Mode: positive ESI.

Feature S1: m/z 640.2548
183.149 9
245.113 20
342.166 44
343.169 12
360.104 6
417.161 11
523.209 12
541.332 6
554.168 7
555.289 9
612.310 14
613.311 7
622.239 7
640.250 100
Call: Unassigned. tR 144 s.

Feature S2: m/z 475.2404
102.055 16 C4H8NO2+
132.102 18 C6H14NO2+
201.123 88 C9H17N2O3+
215.103 48 C9H15N2O4+
217.082 25 C8H13N2O5+
229.118 44 C10H17N2O4+
243.134 26 C11H19N2O4+
245.077 98 C9H13N2O6+
247.129 100 C10H19N2O5+
316.150 44 C13H22N3O6+
344.145 47 C14H22N3O7+
358.161 28 C15H24N3O7+
376.172 32 C15H26N3O8+
475.244 14 C20H35N4O9+ (precursor)
Call: Likely formula C20H34N4O9 ([M+H]+, ion C20H35N4O9+). A better scan would help confirm this. tR 110 s.

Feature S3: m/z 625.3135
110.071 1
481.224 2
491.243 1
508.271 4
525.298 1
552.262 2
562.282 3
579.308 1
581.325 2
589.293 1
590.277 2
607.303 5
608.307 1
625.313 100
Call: Formula candidates: C34H45N2O9+ 0.28. Mass differences fit H2O to 607.303, H2O + NH3 to 590.277, 2 H2O to 589.293, CO2 to 581.325. Low-mass fragments fit 110.071 C5H8N3+. Possible markers: 110.071 (histidine immonium). tR 122 s.

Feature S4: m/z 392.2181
120.081 18 C8H10N+
149.023 6 C8H5O3+
166.086 17 C9H12NO2+
181.097 11 C9H13N2O2+
182.081 7 C9H12NO3+
183.149 16 C10H19N2O+
209.092 11 C10H13N2O3+
211.144 11 C11H19N2O2+
245.113 13 C10H17N2O5+
279.134 100 C14H19N2O4+
280.138 9
311.069 8
329.080 14
392.218 7 C20H30N3O5+ (precursor)
Call: Tentatively Ile-Pro-Tyr, CCC(C)C(N)C(=O)N1CCCC1C(=O)NC(Cc1ccc(O)cc1)C(=O)O or a related isomer (C20H29N3O5, [M+H]+). tR 133 s.

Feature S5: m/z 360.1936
116.071 17 C5H10NO2+
120.081 20 C8H10N+
153.102 29 C8H13N2O+
201.106 38
201.123 16 C9H17N2O3+
213.123 57 C10H17N2O3+
217.134 100 C13H17N2O+
229.101 19 C18H13+
229.118 9 C10H17N2O4+
245.128 44 C14H17N2O2+
247.129 27
263.139 48 C14H19N2O3+
297.130 12
360.192 25 C19H26N3O4+ (precursor)
Call: [M+H]+ of C19H25N3O4; probably Phe-Pro-Pro, NC(Cc1ccccc1)C(=O)N1CCCC1C(=O)N1CCCC1C(=O)O or a near isomer. tR 146 s.
Possible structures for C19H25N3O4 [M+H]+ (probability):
  Phe-Pro-Pro, NC(Cc1ccccc1)C(=O)N1CCCC1C(=O)N1CCCC1C(=O)O, p=0.73
  Pro-Phe-Pro, O=C(NC(Cc1ccccc1)C(=O)N1CCCC1C(=O)O)C1CCCN1, p=0.06
  not listed, p=0.21

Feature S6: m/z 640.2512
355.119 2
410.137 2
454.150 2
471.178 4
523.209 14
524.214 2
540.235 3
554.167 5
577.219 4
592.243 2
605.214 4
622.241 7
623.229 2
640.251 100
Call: Formula candidates: C32H38N3O11+ 0.11. Mass differences fit H2O to 622.241, H2O + NH3 to 605.214. tR 121 s.

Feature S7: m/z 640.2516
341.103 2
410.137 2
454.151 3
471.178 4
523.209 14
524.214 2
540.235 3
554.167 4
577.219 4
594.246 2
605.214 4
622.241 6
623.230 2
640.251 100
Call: Mass differences fit H2O to 622.241, H2O + NH3 to 605.214, CH2O2 to 594.246. tR 115 s.

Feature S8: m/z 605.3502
187.108 49 C8H15N2O3+
201.123 61 C9H17N2O3+
269.113 20 C12H17N2O5+
287.124 63 C12H19N2O6+
301.139 19 C13H21N2O6+
305.218 20 C13H29N4O4+
319.234 60 C14H31N4O4+
387.224 29
401.240 8
405.234 13 C17H33N4O7+
487.240 8 C21H35N4O9+
505.335 100 C22H45N6O7+
506.337 19
605.351 46 C26H49N6O10+ (precursor)
Call: Tentatively NCCCCCN(O)C(=O)CCC(=O)NCCCCCN(O)C(=O)CCC(=O)NCCCCN(O)C(=O)CCC(=O)O or a related isomer (C26H48N6O10, [M+H]+). tR 128 s.
Possible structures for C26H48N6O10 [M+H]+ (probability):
  NCCCCCN(O)C(=O)CCC(=O)NCCCCCN(O)C(=O)CCC(=O)NCCCCN(O)C(=O)CCC(=O)O, p=0.32
  NCCCCCN(O)C(=O)CCC(=O)NCCCCN(O)C(=O)CCC(=O)NCCCCCN(O)C(=O)CCC(=O)O, p=0.16
  NCCCCN(O)C(=O)CCC(=O)NCCCCCN(O)C(=O)CCC(=O)NCCCCCN(O)C(=O)CCC(=O)O, p=0.13
  not listed, p=0.39

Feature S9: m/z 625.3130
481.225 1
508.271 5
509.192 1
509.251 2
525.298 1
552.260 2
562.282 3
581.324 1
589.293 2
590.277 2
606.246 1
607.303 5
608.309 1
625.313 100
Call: Formula candidates: C34H45N2O9+ 0.45. Mass differences fit H2O to 607.303, H2O + NH3 to 590.277, 2 H2O to 589.293, CO2 to 581.324. tR 116 s.

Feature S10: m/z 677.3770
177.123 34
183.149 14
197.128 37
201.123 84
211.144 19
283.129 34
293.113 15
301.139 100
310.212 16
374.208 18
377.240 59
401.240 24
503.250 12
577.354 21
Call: Formula candidates: C37H54N2NaO8+ 0.08. tR 143 s.

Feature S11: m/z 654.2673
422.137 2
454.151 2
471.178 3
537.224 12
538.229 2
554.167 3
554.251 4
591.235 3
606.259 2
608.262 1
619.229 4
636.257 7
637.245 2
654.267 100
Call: Mass differences fit H2O to 636.257, H2O + NH3 to 619.229, CH2O2 to 608.262. tR 132 s.

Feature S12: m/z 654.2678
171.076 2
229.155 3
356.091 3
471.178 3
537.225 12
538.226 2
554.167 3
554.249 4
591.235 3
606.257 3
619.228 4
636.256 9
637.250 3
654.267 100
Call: Mass differences fit H2O to 636.256. Low-mass fragments fit 171.076 C7H11N2O3+. tR 154 s.

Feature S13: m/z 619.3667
165.102 8 C9H13N2O+
183.113 8 C9H15N2O2+
187.108 17 C8H15N2O3+
201.123 100 C9H17N2O3+
219.134 13 C9H19N2O4+
283.129 24 C13H19N2O5+
301.139 66 C13H21N2O6+
315.155 8 C14H23N2O6+
319.234 63 C14H31N4O4+
401.240 32
419.250 22 C18H35N4O7+
519.350 74 C23H47N6O7+
520.353 11
619.366 46 C27H51N6O10+ (precursor)
Call: [M+H]+ of C27H50N6O10; probably Desferrioxamine G1, NCCCCCN(O)C(=O)CCC(O)=NCCCCCN(O)C(=O)CCC(O)=NCCCCCN(O)C(=O)CCC(=O)O or a near isomer. tR 145 s.
Possible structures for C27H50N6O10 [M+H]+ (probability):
  Desferrioxamine G1, NCCCCCN(O)C(=O)CCC(O)=NCCCCCN(O)C(=O)CCC(O)=NCCCCCN(O)C(=O)CCC(=O)O, p=0.48
  not listed, p=0.52

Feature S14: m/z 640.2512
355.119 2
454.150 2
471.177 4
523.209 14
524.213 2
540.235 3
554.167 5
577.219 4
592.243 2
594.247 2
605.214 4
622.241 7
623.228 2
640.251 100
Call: Formula candidates: C32H38N3O11+ 0.13. Mass differences fit H2O to 622.241, H2O + NH3 to 605.214, CH2O2 to 594.247. tR 109 s.

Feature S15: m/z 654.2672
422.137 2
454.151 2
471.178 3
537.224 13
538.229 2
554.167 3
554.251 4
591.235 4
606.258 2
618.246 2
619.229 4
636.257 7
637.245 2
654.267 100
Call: Formula candidates: C33H40N3O11+ 0.16. Mass differences fit H2O to 636.257, H2O + NH3 to 619.229, 2 H2O to 618.246. tR 137 s.

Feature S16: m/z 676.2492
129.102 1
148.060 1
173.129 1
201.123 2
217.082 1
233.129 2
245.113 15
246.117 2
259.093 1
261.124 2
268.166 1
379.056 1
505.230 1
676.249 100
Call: Formula candidates: C35H38N3O11+ 0.13. tR 133 s.

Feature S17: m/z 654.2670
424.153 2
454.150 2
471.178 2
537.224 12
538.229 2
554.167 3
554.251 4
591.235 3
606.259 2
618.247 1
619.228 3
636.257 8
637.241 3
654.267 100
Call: Formula candidates: C33H40N3O11+ 0.20. Mass differences fit NH3 to 637.241, H2O to 636.257, 2 H2O to 618.247. tR 142 s.

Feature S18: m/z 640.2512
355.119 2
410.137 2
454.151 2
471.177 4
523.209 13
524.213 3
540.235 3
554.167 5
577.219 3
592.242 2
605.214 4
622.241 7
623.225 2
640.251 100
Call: Formula candidates: C32H38N3O11+ 0.17. Mass differences fit NH3 to 623.225, H2O to 622.241, H2O + NH3 to 605.214. tR 126 s.

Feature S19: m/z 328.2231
169.134 5 C9H17N2O+
183.149 15 C10H19N2O+
197.128 4 C10H17N2O2+
211.144 12 C11H19N2O2+
215.139 100 C10H19N2O3+
216.143 6
229.155 33 C11H21N2O3+
230.158 4
328.223 12 C16H30N3O4+ (precursor)
Call: Tentatively CCC(C)C(NC(=O)C1CCCN1C(=O)C(N)C(C)C)C(=O)O or a related isomer (C16H29N3O4, [M+H]+). tR 114 s.
Possible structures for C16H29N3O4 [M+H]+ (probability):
  Ile-Pro-Val, CCC(C)C(N)C(=O)N1CCCC1C(=O)NC(C(=O)O)C(C)C, p=0.28
  Leu-Pro-Val, CC(C)CC(N)C(=O)N1CCCC1C(=O)NC(C(=O)O)C(C)C, p=0.14
  Diprotin B, CC(C)CC(NC(=O)C1CCCN1C(=O)C(N)C(C)C)C(=O)O, p=0.08
  CCC(C)C(NC(=O)C1CCCN1C(=O)C(N)C(C)C)C(=O)O, p=0.06
  not listed, p=0.44

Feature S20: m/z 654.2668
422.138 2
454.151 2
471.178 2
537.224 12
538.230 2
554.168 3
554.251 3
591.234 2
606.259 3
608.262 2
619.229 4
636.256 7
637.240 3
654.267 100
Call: Formula candidates: C34H44N3O6S2+ 0.12. Mass differences fit NH3 to 637.240, H2O to 636.256, H2O + NH3 to 619.229, CH2O2 to 608.262. tR 148 s.

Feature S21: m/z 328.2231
169.134 9 C9H17N2O+
183.149 100 C10H19N2O+
184.153 6
197.128 8 C10H17N2O2+
211.144 39 C11H19N2O2+
212.148 3
215.139 52 C10H19N2O3+
229.155 58 C11H21N2O3+
230.158 4
231.170 10 C11H23N2O3+
328.223 15 C16H30N3O4+ (precursor)
Call: Tentatively CCC(C)C(NC(=O)C1CCCN1C(=O)C(N)C(C)C)C(=O)O or a related isomer (C16H29N3O4, [M+H]+). tR 120 s.
Possible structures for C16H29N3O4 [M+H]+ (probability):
  Ile-Pro-Val, CCC(C)C(N)C(=O)N1CCCC1C(=O)NC(C(=O)O)C(C)C, p=0.28
  Leu-Pro-Val, CC(C)CC(N)C(=O)N1CCCC1C(=O)NC(C(=O)O)C(C)C, p=0.14
  Diprotin B, CC(C)CC(NC(=O)C1CCCN1C(=O)C(N)C(C)C)C(=O)O, p=0.08
  CCC(C)C(NC(=O)C1CCCN1C(=O)C(N)C(C)C)C(=O)O, p=0.06
  not listed, p=0.44

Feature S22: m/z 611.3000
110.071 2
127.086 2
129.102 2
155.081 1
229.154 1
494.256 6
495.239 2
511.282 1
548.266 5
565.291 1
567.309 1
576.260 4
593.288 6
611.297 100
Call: Low-mass fragments fit 155.081 C7H11N2O2+, 129.102 C6H13N2O+, 127.086 C6H11N2O+, 110.071 C5H8N3+. Possible markers: 110.071 (histidine immonium). tR 106 s.

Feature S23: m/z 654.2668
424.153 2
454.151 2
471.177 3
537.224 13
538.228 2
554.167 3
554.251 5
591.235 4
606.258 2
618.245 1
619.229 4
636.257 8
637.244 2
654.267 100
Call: Formula candidates: C33H40N3O11+ 0.15. Mass differences fit H2O to 636.257, H2O + NH3 to 619.229, 2 H2O to 618.245. tR 120 s.

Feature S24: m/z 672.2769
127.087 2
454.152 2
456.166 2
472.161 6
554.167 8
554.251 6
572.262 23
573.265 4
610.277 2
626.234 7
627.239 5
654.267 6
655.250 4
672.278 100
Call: Formula candidates: C32H37F3N7O6+ 0.84; C34H38N7O8+ 0.16. If right, neutral C32H36F3N7O6, [M+H]+. Under C32H37F3N7O6+: fragment formulas: 655.250 C32H34F3N6O6+, 654.267 C32H35F3N7O5+, 626.234 C30H31F3N7O5+, 610.277 C30H37FN7O6+, 127.087 C6H11N2O+. Mass differences fit NH3 to 655.250, H2O to 654.267, C2H6O to 626.234. tR 106 s.

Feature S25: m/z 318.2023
114.091 3
132.102 4 C6H14NO2+
159.113 100 C7H15N2O2+
160.116 5
173.128 79 C8H17N2O2+
174.132 5
187.108 23 C8H15N2O3+
201.123 14 C9H17N2O3+
231.170 4 C11H23N2O3+
Call: Likely formula C14H27N3O5 ([M+H]+, ion C14H28N3O5+). Likely class: Carboxylic acids and derivatives. tR 112 s.
Possible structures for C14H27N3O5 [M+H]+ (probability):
  Ser-Val-Leu, CC(C)CC(NC(=O)C(NC(=O)C(N)CO)C(C)C)C(=O)O, p=0.25
  Ser-Val-Ile, CCC(C)C(NC(=O)C(NC(=O)C(N)CO)C(C)C)C(=O)O, p=0.12
  not listed, p=0.63

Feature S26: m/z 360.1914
116.071 7 C5H10NO2+
120.081 6 C8H10N+
126.055 8 C6H8NO2+
195.113 7 C10H15N2O2+
201.123 10 C9H17N2O3+
213.123 7 C10H17N2O3+
217.134 40 C13H17N2O+
229.118 6 C10H17N2O4+
245.129 14 C14H17N2O2+
247.111 4
247.129 16
263.139 100 C14H19N2O3+
264.143 8
360.192 44 C19H26N3O4+ (precursor)
Call: Tentatively Pro-Pro-Phe, O=C(O)C(Cc1ccccc1)NC(=O)C1CCCN1C(=O)C1CCCN1 or a related isomer (C19H25N3O4, [M+H]+). tR 129 s.
Possible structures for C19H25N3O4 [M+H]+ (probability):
  Pro-Pro-Phe, O=C(O)C(Cc1ccccc1)NC(=O)C1CCCN1C(=O)C1CCCN1, p=0.55
  Pro-Phe-Pro, O=C(NC(Cc1ccccc1)C(=O)N1CCCC1C(=O)O)C1CCCN1, p=0.07
  Phe-Pro-Pro, NC(Cc1ccccc1)C(=O)N1CCCC1C(=O)N1CCCC1C(=O)O, p=0.03
  not listed, p=0.35

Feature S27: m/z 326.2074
116.071 4
126.055 6 C6H8NO2+
136.076 7 C8H10NO+
183.149 22 C10H19N2O+
195.113 6 C10H15N2O2+
211.144 9 C11H19N2O2+
213.123 4
229.155 100 C11H21N2O3+
230.158 7
326.207 53 C16H28N3O4+ (precursor)
Call: Tentatively Pro-Pro-Ile, CCC(C)C(NC(=O)C1CCCN1C(=O)C1CCCN1)C(=O)O or a related isomer (C16H27N3O4, [M+H]+). Likely class: Polypeptides. tR 105 s.
Possible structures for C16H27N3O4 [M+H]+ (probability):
  Pro-Ile-Pro, CCC(C)C(NC(=O)C1CCCN1)C(=O)N1CCCC1C(=O)O, p=0.20
  Pro-Pro-Ile, CCC(C)C(NC(=O)C1CCCN1C(=O)C1CCCN1)C(=O)O, p=0.11
  Pro-Leu-Pro, CC(C)CC(NC(=O)C1CCCN1)C(=O)N1CCCC1C(=O)O, p=0.08
  Pro-Pro-Leu, CC(C)CC(NC(=O)C1CCCN1C(=O)C1CCCN1)C(=O)O, p=0.05
  not listed, p=0.56

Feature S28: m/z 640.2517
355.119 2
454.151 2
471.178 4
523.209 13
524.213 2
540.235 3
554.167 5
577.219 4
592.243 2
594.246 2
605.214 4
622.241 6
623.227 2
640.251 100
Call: Formula candidates: C32H38N3O11+ 0.08. Mass differences fit NH3 to 623.227, H2O to 622.241, H2O + NH3 to 605.214, CH2O2 to 594.246. tR 104 s.

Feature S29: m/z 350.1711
116.071 15 C5H10NO2+
120.081 48 C8H10N+
157.061 12 C6H9N2O3+
157.097 70 C7H13N2O2+
166.086 36 C9H12NO2+
173.128 38 C8H17N2O2+
185.092 100 C8H13N2O3+
194.092 16 C9H12N3O2+
201.124 11 C9H17N2O3+
203.103 13 C8H15N2O4+
203.114 17
217.134 9 C13H17N2O+
253.118 66 C12H17N2O4+
350.169 34 C17H24N3O5+ (precursor)
Call: Tentatively Pro-Ser-Phe, O=C(O)C(Cc1ccccc1)NC(=O)C(CO)NC(=O)C1CCCN1 or a related isomer (C17H23N3O5, [M+H]+). Likely class: Polypeptides. tR 110 s.
Possible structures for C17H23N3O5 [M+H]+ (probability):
  Pro-Ser-Phe, O=C(O)C(Cc1ccccc1)NC(=O)C(CO)NC(=O)C1CCCN1, p=0.35
  not listed, p=0.65

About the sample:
Species: Streptomyces sp. CF124
MS platform: Q Exactive
Run details: material: culture supernatant; extract: methanol-water (1:1); strain: Streptomyces sp. CF124; method: C18 reverse phase, positive mode, Q Exactive; medium: R2A
Study: Populus trees 153 microbial isolates
